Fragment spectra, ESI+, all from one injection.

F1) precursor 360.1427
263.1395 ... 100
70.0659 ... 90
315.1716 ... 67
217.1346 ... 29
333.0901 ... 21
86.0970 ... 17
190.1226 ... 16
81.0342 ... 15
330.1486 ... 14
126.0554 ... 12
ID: Small ions: 126.0554 C6H8NO2+, 86.0970 C5H12N+, 81.0342 C5H5O+, 70.0659 C4H8N+. Elutes at 10.2 min.

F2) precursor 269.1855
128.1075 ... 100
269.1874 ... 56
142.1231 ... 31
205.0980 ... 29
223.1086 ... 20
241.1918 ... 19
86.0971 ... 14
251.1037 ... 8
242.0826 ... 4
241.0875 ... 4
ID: Ion formula probably C14H25N2O3+. Estimated probability 0.84. Elutes at 10.2 min.
Peaks:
86.0971 C5H12N+
128.1075 C7H14NO+
142.1231 C8H16NO+
241.1918 C13H25N2O2+ (loss of CO)
269.1874 C14H25N2O3+ precursor

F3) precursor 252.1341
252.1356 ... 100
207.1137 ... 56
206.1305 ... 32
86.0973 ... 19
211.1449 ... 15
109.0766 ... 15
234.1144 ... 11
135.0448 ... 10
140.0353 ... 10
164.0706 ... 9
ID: C12H18N3O3+; most likely C12H17N3O3 as [M+H]+. No structure assigned. Estimated probability 0.84. Elutes at 10.2 min.
Peaks:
86.0973 C5H12N+
109.0766 C6H9N2+
135.0448 C8H7O2+
140.0353 C6H6NO3+
164.0706 C9H10NO2+ (loss of C3H8N2O)
206.1305 C11H16N3O+ (loss of CH2O2)
207.1137 C11H15N2O2+ (loss of CH3NO)
252.1356 C12H18N3O3+ precursor

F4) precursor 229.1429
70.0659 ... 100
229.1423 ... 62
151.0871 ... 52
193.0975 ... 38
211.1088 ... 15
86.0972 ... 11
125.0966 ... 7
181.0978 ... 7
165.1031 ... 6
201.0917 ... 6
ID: Small ions: 125.0966 C8H13O+, 86.0972 C5H12N+, 70.0659 C4H8N+. Elutes at 10.2 min.

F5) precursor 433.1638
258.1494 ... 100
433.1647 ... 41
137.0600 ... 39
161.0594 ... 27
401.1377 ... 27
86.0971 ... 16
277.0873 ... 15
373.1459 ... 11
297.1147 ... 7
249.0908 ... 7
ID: Small ions: 86.0971 C5H12N+. Elutes at 10.2 min.

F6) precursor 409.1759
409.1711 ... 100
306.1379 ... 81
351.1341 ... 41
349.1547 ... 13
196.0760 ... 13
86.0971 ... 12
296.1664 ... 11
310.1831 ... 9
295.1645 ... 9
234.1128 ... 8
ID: Small ions: 86.0971 C5H12N+. Elutes at 10.2 min.

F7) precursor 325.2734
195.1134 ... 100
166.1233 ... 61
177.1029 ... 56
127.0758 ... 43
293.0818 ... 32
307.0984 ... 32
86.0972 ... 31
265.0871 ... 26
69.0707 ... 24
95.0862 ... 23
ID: Small ions: 127.0758 C7H11O2+, 95.0862 C7H11+, 86.0972 C5H12N+, 69.0707 C5H9+. Elutes at 10.1 min.

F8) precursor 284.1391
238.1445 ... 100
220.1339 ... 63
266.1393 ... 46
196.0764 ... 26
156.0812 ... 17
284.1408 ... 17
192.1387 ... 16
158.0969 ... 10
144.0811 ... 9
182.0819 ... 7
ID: Ion formula probably C16H18N3O2+. Elutes at 10.1 min.

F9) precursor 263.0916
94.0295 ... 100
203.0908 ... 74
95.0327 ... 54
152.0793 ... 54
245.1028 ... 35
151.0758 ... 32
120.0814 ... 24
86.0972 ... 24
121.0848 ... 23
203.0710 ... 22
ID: Neutral losses: C2H4O2 to 203.0710. Small ions: 120.0814 C8H10N+, 94.0295 C5H4NO+, 86.0972 C5H12N+. Elutes at 10.2 min.

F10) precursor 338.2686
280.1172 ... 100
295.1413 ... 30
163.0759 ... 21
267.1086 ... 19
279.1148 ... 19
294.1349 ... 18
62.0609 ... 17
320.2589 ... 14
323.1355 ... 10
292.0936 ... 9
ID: Ion formula probably C20H36NO3+. Elutes at 10.2 min.

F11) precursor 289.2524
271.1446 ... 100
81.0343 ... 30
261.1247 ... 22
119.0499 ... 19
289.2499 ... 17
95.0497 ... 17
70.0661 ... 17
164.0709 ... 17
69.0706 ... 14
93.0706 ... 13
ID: Small ions: 95.0497 C6H7O+, 93.0706 C7H9+, 81.0343 C5H5O+, 69.0706 C5H9+. Elutes at 10.2 min.

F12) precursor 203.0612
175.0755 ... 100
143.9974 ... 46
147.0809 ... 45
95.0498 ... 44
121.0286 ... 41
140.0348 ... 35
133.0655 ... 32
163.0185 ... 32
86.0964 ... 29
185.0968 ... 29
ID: No annotation. Elutes at 10.1 min.

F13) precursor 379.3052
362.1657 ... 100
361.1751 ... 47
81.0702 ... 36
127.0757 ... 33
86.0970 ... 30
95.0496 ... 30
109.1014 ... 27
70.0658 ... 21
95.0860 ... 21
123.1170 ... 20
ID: Small ions: 127.0757 C7H11O2+, 123.1170 C9H15+, 109.1014 C8H13+, 95.0860 C7H11+, 95.0496 C6H7O+, 86.0970 C5H12N+, 81.0702 C6H9+, 70.0658 C4H8N+. Elutes at 10.2 min.

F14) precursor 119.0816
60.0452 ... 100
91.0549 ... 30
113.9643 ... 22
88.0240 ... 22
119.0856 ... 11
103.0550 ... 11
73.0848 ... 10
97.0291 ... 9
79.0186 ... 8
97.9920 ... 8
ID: Ion formula probably C4H11N2O2+. This spectrum alone may not be enough to confirm it. Estimated probability 0.84. Elutes at 10.2 min.
Peaks:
60.0452 C2H6NO+ (loss of C2H5NO)

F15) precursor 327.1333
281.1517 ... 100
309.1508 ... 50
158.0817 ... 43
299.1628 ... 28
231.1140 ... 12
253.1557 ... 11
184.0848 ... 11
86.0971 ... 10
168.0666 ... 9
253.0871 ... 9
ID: Ion formula probably C18H19N2O4+. This ion alone may not settle the call. Some main peaks are unassigned, so the spectrum may be mixed. Elutes at 10.1 min.

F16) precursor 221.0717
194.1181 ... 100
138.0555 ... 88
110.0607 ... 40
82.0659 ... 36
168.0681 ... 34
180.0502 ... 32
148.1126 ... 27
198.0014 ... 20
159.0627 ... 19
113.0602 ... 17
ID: Small ions: 82.0659 C5H8N+. Elutes at 10.2 min.

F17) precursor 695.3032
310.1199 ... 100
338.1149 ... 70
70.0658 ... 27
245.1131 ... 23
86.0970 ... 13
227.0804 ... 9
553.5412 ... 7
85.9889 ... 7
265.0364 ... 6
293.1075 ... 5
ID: Small ions: 86.0970 C5H12N+, 70.0658 C4H8N+. Elutes at 10.2 min.

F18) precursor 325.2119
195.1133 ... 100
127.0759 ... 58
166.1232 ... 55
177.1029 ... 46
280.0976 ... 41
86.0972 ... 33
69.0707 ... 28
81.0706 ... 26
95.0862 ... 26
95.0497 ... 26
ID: Ion formula probably C17H29N2O4+. Estimated probability 0.53. Elutes at 10.2 min.
Peaks:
69.0707 C5H9+
81.0706 C6H9+
86.0972 C5H12N+
95.0497 C6H7O+
95.0862 C7H11+
127.0759 C7H11O2+
166.1232 C10H16NO+
177.1029 C10H13N2O+
195.1133 C10H15N2O2+

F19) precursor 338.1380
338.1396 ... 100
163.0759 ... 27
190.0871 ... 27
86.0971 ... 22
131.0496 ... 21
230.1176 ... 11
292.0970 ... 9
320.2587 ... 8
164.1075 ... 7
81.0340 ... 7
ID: Neutral losses: C2H6O to 292.0970. Small ions: 164.1075 C10H14NO+, 86.0971 C5H12N+, 81.0340 C5H5O+. Ranked ion formulas (unconfirmed): C12H24N3O6S+ (score 0.12, explains 82%). Elutes at 10.1 min.

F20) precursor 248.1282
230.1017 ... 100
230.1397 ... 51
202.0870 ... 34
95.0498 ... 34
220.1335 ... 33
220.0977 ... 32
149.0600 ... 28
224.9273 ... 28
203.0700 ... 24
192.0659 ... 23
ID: Ion formula probably C14H18NO3+. Estimated probability 0.84. Elutes at 10.2 min.
Peaks:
95.0498 C6H7O+
149.0600 C9H9O2+ (loss of C5H9NO)
192.0659 C10H10NO3+ (loss of C4H8)
202.0870 C12H12NO2+ (loss of C2H6O)
220.0977 C12H14NO3+ (loss of C2H4)
220.1335 C13H18NO2+ (loss of CO)

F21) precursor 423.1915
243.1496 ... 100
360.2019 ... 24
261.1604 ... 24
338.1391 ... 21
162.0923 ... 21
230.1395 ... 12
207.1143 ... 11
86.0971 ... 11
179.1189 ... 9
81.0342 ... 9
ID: Small ions: 86.0971 C5H12N+, 81.0342 C5H5O+. Ranked ion formulas (unconfirmed): C24H27N2O5+ (score 0.34, explains 79%). Elutes at 10.2 min.

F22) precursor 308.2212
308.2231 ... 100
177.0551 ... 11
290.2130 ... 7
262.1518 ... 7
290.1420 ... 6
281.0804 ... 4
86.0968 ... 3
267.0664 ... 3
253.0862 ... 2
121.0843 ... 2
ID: Neutral losses: H2O to 290.2130. Small ions: 86.0968 C5H12N+. Elutes at 10.1 min.

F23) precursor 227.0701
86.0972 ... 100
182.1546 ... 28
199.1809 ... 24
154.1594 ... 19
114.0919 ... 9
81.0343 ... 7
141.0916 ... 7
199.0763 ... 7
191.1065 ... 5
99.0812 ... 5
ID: Small ions: 86.0972 C5H12N+, 81.0343 C5H5O+. Elutes at 10.2 min.

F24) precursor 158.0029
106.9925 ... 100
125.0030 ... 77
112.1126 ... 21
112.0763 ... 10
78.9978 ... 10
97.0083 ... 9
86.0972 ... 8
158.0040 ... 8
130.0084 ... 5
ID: Not annotated. Elutes at 10.1 min.

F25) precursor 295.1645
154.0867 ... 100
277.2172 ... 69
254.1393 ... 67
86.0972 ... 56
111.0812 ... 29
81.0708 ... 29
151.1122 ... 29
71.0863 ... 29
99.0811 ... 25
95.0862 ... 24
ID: Ion formula probably C15H23N2O4+. Estimated probability 0.56. Elutes at 10.2 min.
Peaks:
71.0863 C5H11+
81.0708 C6H9+
86.0972 C5H12N+
95.0862 C7H11+
99.0811 C6H11O+
111.0812 C7H11O+
151.1122 C10H15O+
154.0867 C8H12NO2+
254.1393 C13H20NO4+ (loss of C2H3N)

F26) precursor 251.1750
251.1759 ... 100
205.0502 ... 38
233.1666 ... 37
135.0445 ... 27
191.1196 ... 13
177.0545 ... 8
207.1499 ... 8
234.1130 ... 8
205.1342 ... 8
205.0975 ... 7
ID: Neutral losses: H2O to 233.1666, C2H6O to 205.1342. Elutes at 10.1 min.

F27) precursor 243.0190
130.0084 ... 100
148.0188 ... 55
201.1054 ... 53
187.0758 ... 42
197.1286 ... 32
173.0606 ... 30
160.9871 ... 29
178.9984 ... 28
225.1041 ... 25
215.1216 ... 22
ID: No annotation. Elutes at 10.1 min.

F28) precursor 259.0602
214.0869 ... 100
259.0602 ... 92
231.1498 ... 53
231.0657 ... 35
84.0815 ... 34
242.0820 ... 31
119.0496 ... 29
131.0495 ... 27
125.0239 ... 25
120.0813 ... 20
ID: Neutral losses: CO to 231.0657. Small ions: 125.0239 C6H5O3+, 84.0815 C5H10N+. Elutes at 10.2 min.

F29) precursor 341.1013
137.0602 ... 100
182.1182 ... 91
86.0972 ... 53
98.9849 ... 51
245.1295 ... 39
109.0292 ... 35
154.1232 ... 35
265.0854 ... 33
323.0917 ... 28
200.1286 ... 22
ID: Neutral losses: H2O to 323.0917. Small ions: 154.1232 C9H16NO+, 109.0292 C6H5O2+, 86.0972 C5H12N+. Elutes at 10.1 min.

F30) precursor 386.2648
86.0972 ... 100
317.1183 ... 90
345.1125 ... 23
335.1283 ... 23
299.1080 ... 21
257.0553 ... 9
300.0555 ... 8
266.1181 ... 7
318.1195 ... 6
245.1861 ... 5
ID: C19H36N3O5+; most likely C19H35N3O5 as [M+H]+. No structure assigned. Some main peaks are unassigned, so the spectrum may be mixed. Elutes at 10.2 min.

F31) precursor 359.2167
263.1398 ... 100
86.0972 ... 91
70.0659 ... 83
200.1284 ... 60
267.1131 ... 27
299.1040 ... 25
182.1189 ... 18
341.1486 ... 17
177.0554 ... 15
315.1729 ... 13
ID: Small ions: 86.0972 C5H12N+, 70.0659 C4H8N+. Ranked ion formulas (unconfirmed): C17H31N2O6+ (score 0.16, explains 52%). Elutes at 10.1 min.

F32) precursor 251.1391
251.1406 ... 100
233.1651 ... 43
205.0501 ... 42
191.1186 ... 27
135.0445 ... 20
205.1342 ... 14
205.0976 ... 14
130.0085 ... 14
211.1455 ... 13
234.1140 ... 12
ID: Ion formula probably C13H19N2O3+. Estimated probability 0.81. Elutes at 10.2 min.
Peaks:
135.0445 C8H7O2+
191.1186 C11H15N2O+ (loss of C2H4O2)
205.0976 C11H13N2O2+ (loss of C2H6O)
205.1342 C12H17N2O+ (loss of CH2O2)
234.1140 C13H16NO3+ (loss of NH3)
251.1406 C13H19N2O3+ precursor

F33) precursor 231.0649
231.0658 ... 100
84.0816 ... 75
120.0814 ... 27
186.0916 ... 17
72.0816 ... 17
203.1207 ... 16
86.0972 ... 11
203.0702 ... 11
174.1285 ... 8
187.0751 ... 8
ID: Neutral losses: CO to 203.0702, CO2 to 187.0751. Small ions: 86.0972 C5H12N+, 84.0816 C5H10N+, 72.0816 C4H10N+. Elutes at 10.1 min.

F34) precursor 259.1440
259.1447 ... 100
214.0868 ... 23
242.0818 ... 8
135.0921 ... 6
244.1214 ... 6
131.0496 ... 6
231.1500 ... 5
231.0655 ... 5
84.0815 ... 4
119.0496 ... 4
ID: Ion formula probably C15H19N2O2+. Estimated probability 0.83. Elutes at 10.2 min.
Peaks:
84.0815 C5H10N+
119.0496 C8H7O+
131.0496 C9H7O+
135.0921 C8H11N2+
214.0868 C13H12NO2+ (loss of C2H7N)
231.1500 C14H19N2O+ (loss of CO)
244.1214 C14H16N2O2+•
259.1447 C15H19N2O2+ precursor

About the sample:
Source given for the study: cereal vinegar sediment (food)
Acquired on: Q Exactive HF-X
Study design: Untargeted LC-MS/MS profiling of the metabolite composition of cereal vinegar sediment, a precipitate from traditional grain vinegar. Runs are replicate extracts of the same sediment in positive mode; the hepatoprotective mouse study is not part of these runs.
Preparation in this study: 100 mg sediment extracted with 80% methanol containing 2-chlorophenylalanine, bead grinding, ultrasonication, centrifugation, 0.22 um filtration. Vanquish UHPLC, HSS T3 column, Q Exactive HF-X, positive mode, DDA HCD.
Extract: 80% methanol
Material: cereal vinegar sediment
Method: positive mode, HSS T3, Q Exactive HF-X
Data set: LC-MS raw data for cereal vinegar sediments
Tags: cereal vinegar sediment, LC-MS
Repository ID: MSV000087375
